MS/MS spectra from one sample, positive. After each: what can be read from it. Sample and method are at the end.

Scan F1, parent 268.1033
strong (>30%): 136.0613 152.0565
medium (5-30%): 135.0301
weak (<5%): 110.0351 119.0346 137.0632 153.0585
Likely Adenosine, Nc1ncnc2c1ncn2C1OC(CO)C(O)C1O or a close isomer (C10H13N5O4, [M+H]+). Confidence 0.83. Observed at 32 s.
Chance of each structure for C10H13N5O4 [M+H]+: Adenosine, Nc1ncnc2c1ncn2C1OC(CO)C(O)C1O 0.41 | something else 0.59
Peak assignments: 152.0565: C5H6N5O+ | 136.0613: C5H6N5+ | 135.0301: C5H3N4O+

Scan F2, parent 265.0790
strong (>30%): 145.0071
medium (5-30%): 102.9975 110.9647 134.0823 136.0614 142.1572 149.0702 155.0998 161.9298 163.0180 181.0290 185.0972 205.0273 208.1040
Ion formula C10H14N2NaO5+; adduct and structure open. Another ion of the same compound would help confirm this. Some main peaks are unassigned, so the spectrum may be mixed. Observed at 41 s.

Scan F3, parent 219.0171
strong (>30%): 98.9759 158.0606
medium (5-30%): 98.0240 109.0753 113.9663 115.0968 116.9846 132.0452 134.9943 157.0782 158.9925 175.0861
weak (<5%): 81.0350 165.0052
Reads as inorganic or metal-containing ion. A better scan would help confirm this. Confidence 0.78. Observed at 43 s.

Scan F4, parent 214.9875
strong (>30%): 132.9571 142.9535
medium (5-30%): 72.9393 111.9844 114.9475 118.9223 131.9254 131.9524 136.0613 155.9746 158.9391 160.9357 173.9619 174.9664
Reads as inorganic or metal-containing ion. Confidence 0.80. Observed at 47 s.

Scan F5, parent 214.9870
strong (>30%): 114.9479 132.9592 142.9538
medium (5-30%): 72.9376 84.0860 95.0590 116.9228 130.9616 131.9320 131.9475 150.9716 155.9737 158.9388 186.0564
Reads as inorganic or metal-containing ion. Confidence 0.80. Observed at 83 s.

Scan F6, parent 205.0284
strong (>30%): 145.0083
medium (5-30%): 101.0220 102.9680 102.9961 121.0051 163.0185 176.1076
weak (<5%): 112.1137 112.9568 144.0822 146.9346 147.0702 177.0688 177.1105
Tentative composition C14H5O2+. Possibly formed in the source. Observed at 103 s.

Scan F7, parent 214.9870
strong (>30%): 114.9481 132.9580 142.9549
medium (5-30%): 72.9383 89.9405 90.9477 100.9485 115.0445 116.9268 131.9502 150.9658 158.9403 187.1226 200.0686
Reads as inorganic or metal-containing ion. Confidence 0.80. Observed at 105 s.

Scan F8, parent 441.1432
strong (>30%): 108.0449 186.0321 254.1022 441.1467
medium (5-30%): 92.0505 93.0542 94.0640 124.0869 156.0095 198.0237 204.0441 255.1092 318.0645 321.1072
Fragments with one fitting formula: 124.0869 C6H10N3+, 108.0449 C6H6NO+, 93.0542 C3H9O3+. No confident formula. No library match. Observed at 106 s.

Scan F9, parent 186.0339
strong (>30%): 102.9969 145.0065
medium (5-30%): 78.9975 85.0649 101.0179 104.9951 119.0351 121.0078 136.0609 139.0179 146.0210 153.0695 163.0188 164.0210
No confident formula. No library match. Observed at 113 s.

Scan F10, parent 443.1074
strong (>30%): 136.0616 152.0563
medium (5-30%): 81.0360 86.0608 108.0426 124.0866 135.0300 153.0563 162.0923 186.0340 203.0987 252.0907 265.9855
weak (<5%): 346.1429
Fragments with one fitting formula: 136.0616 C5H6N5+, 135.0300 C5H3N4O+, 124.0866 C6H10N3+. Often a marker: 136.0616 (protonated adenine); isomers are possible. Formula candidates: C15H20N6O8P+ (71% of fragment height). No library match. Observed at 123 s.

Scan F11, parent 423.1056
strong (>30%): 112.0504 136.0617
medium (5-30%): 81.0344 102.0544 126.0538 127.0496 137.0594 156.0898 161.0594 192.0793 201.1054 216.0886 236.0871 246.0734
Fragments with one fitting formula: 136.0617 C5H6N5+, 127.0496 C5H7N2O2+, 112.0504 C4H6N3O+, 102.0544 C4H8NO2+. Often a marker: 136.0617 (protonated adenine); isomers are possible. No confident formula. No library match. Observed at 123 s.

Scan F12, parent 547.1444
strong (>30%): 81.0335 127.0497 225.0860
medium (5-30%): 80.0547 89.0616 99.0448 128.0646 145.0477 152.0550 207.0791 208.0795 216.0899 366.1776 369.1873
Likely formula C20H27N4O12P ([M+H]+, ion C20H28N4O12P+). Likely class: Pyrimidine nucleotides. Confidence 0.84. Observed at 129 s.
Chance of each structure for C20H27N4O12P [M+H]+: Cc1cn(C2CC(O)C(COP(=O)(O)OC3CC(n4cc(C)c(=O)[nH]c4=O)OC3CO)O2)c(=O)[nH]c1=O 0.45 | Cc1cn(C2CC(OP(=O)(O)OC3CC(n4cc(C)c(=O)[nH]c4=O)OC3CO)C(CO)O2)c(=O)[nH]c1=O 0.21 | something else 0.34
Peak assignments: 366.1776: C18H26N2O6+• | 225.0860: C10H13N2O4+ | 152.0550: C4H10NO5+ | 127.0497: C5H7N2O2+ | 99.0448: C5H7O2+ | 81.0335: C5H5O+

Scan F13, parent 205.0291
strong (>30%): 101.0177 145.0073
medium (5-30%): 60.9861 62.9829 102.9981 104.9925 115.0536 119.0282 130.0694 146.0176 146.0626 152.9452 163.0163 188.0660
Neutral losses: C2H4O2 to 145.0073. No confident formula. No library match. Observed at 129 s.

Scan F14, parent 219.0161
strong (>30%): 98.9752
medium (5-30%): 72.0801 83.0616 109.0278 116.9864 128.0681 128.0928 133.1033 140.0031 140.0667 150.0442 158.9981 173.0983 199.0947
No confident formula. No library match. Observed at 143 s.

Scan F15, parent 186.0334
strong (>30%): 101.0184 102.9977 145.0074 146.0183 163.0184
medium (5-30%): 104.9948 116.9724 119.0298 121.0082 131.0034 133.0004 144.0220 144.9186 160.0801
Neutral losses: C2H2O to 144.0220. No confident formula. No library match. Observed at 146 s.

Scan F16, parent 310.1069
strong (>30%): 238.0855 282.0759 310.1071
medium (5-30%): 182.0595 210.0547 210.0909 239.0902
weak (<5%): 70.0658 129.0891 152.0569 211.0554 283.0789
Tentative composition C18H16NO4+. Confidence 0.58. Observed at 149 s.
Peak assignments: 310.1071: C18H16NO4+ (precursor) | 282.0759: C16H12NO4+ (C2H4 lost) | 238.0855: C15H12NO2+ (C3H4O2 lost) | 210.0909: C14H12NO+ | 210.0547: C13H8NO2+ | 182.0595: C12H8NO+

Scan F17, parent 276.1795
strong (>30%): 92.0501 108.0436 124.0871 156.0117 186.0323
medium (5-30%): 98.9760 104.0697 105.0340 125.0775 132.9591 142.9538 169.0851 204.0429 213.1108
Fragments with one fitting formula: 92.0501 C6H6N+. No confident formula. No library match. Observed at 150 s.

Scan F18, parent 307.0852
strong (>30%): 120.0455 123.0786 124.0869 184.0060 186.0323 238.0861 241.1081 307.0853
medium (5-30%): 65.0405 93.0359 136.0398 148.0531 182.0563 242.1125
Tentatively Cc1cc(C)nc(NS(=O)(=O)c2ccc(NC=O)cc2)n1 (C13H14N4O3S, [M+H]+). Likely class: Benzene and substituted derivatives. Confidence 0.53. Observed at 150 s.
Chance of each structure for C13H14N4O3S [M+H]+: Cc1cc(C)nc(NS(=O)(=O)c2ccc(NC=O)cc2)n1 0.53 | formylsulfamethin, Cc1cc(NS(=O)(=O)c2ccc(NC=O)cc2)nc(C)n1 0.03 | something else 0.44
Peak assignments: 307.0853: C13H15N4O3S+ (precursor) | 241.1081: C13H13N4O+ (H2O2S lost) | 186.0323: C6H8N3O2S+ | 184.0060: C7H6NO3S+ | 182.0563: C7H8N3O3+ | 148.0531: C4H10N3OS+ | 136.0398: C7H6NO2+ | 124.0869: C6H10N3+ | 123.0786: C6H9N3+• | 93.0359: C3H9OS+

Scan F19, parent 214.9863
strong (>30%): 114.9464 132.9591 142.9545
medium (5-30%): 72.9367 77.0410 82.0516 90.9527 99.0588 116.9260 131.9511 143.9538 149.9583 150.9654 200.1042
Reads as inorganic or metal-containing ion. Confidence 0.80. Observed at 153 s.

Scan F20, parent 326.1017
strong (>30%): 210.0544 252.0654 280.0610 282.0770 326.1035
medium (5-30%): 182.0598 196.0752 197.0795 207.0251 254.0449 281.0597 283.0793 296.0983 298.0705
Likely formula C18H15NO5 ([M+H]+, ion C18H16NO5+). Confidence 0.73. Observed at 156 s.
Peak assignments: 326.1035: C18H16NO5+ (precursor) | 298.0705: C16H12NO5+ (C2H4 lost) | 282.0770: C16H12NO4+ (C2H4O lost) | 280.0610: C16H10NO4+ (C2H6O lost) | 254.0449: C14H8NO4+ (C4H8O lost) | 252.0654: C15H10NO3+ (C3H6O2 lost) | 210.0544: C13H8NO2+ | 196.0752: C13H10NO+ | 182.0598: C12H8NO+

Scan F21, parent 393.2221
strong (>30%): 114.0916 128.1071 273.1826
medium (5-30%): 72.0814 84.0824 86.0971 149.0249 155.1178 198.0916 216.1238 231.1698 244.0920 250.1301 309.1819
Likely formula C17H32N2O8 ([M+H]+, ion C17H33N2O8+). A better scan would help confirm this. Confidence 0.79. Observed at 168 s.
Peak assignments: 309.1819: C16H25N2O4+ (CH8O4 lost) | 231.1698: C11H23N2O3+ | 216.1238: C10H18NO4+ | 198.0916: C13H12NO+ | 155.1178: C8H15N2O+ | 128.1071: C7H14NO+ | 114.0916: C6H12NO+ | 86.0971: C5H12N+ | 72.0814: C4H10N+

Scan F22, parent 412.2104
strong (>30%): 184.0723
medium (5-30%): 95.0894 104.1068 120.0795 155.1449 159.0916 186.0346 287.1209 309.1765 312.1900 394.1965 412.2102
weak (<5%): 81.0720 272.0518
Likely formula C17H34NO8P ([M+H]+, ion C17H35NO8P+). A better scan would help confirm this. Confidence 0.71. Observed at 169 s.
Chance of each structure for C17H34NO8P [M+H]+: CCCCCC(=O)OCC(COP(=O)([O-])OCC[N+](C)(C)C)OC(=O)CC 0.05 | CCCCCCC(=O)OCC(COP(=O)([O-])OCC[N+](C)(C)C)OC(C)=O (in silico) 0.03 | something else 0.92
Peak assignments: 412.2102: C17H35NO8P+ (precursor) | 272.0518: C7H15NO8P+ | 104.1068: C5H14NO+

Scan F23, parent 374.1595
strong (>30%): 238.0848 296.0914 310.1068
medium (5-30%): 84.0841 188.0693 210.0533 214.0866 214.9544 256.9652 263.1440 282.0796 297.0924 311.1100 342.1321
Likely formula C20H23NO6 ([M+H]+, ion C20H24NO6+). Confidence 0.72. Observed at 175 s.
Chance of each structure for C20H23NO6 [M+H]+: COCOc1c(OC)ccc2[nH]c(-c3cc(OC)c(OC)c(OC)c3)cc12 0.15 | COCOc1c(OC)ccc2cc(-c3cc(OC)c(OC)c(OC)c3)[nH]c12 0.10 | COC(=O)C1=C(C)N(C)C(C)=C(C(=O)OC)C1c1ccc(C(=O)OC)cc1 0.07 | something else 0.68
Peak assignments: 342.1321: C19H20NO5+ (CH4O lost) | 310.1068: C18H16NO4+ (C2H8O2 lost) | 296.0914: C17H14NO4+ (C3H10O2 lost) | 263.1440: C19H19O+ | 214.0866: C13H12NO2+

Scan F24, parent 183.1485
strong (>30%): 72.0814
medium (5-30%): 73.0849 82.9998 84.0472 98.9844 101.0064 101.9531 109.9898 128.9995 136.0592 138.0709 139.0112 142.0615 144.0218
Likely formula C10H18N2O ([M+H]+, ion C10H19N2O+). A better scan would help confirm this. Confidence 0.76. Observed at 187 s.
Peak assignments: 72.0814: C4H10N+

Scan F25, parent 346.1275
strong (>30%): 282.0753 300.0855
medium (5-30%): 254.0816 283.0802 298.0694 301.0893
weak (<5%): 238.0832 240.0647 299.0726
Likely formula C18H19NO6 ([M+H]+, ion C18H20NO6+). Confidence 0.86. Observed at 222 s.
Peak assignments: 300.0855: C16H14NO5+ (C2H6O lost) | 298.0694: C16H12NO5+ (C2H8O lost) | 282.0753: C16H12NO4+ (C2H8O2 lost) | 254.0816: C15H12NO3+ (C3H8O3 lost)

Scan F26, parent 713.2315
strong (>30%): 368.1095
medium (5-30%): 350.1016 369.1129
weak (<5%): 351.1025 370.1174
Tentative composition C36H38N2NaO12+. Confidence 0.50. Observed at 224 s.
Peak assignments: 368.1095: C18H19NNaO6+ | 350.1016: C20H16NO5+

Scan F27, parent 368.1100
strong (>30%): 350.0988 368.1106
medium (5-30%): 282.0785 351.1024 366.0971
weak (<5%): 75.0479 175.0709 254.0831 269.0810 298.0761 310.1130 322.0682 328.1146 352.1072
Likely formula C18H19NO6 ([M+Na]+, ion C18H19NNaO6+). Another ion of the same compound would help confirm this. Confidence 0.72. Observed at 225 s.
Peak assignments: 368.1106: C18H19NNaO6+ (precursor) | 350.0988: C18H17NNaO5+ (H2O lost) | 322.0682: C16H13NNaO5+ (C2H6O lost)

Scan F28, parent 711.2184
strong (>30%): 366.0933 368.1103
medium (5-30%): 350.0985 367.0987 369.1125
Formula candidates: C38H35N2O12+ (97% of fragment height). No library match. Observed at 228 s.

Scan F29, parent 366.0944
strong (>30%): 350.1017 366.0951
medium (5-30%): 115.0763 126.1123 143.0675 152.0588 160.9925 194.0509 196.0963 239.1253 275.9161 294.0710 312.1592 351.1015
Tentative composition C18H17NNaO6+. Another ion of the same compound would help confirm this. Observed at 229 s.

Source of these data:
Instrument: impact
Preparation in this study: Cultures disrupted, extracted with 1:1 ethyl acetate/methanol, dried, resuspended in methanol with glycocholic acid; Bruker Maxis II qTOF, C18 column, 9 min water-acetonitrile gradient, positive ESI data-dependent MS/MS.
Medium: Soothill artificial sputum medium
Time: 72 h
Run type: medium control
Setting: static 24-well plate, 37 C
Project: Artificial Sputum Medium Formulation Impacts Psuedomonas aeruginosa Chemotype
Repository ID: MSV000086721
